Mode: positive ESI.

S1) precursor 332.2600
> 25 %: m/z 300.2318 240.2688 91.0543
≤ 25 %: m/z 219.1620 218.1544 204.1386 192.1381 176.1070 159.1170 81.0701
Likely formula C21H33NO2 ([M+H]+, ion C21H34NO2+). This scan alone may not settle the call. Estimated probability 0.76. Retention 10.6 min.
Annotated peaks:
- 300.2318 = C20H30NO+ (CH4O lost)
- 218.1544 = C14H20NO+
- 204.1386 = C13H18NO+
- 159.1170 = C12H15+
- 91.0543 = C7H7+

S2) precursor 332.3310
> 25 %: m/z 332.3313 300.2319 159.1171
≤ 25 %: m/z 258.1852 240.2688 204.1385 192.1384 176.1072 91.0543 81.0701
The ion is C23H42N+. This scan alone may not settle the call. Retention 10.7 min.

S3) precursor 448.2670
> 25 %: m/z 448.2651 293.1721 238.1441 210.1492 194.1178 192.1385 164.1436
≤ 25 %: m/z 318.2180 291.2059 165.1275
Small ions: 165.1275 C11H17O+, 164.1436 C11H18N+. Retention 10.7 min.

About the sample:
Sample origin: Pseudo-nitzschia delicatissima
Instrument: Q-Exactive
Sample: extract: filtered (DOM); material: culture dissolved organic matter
Study: Pseudonitzschia Metabolomes
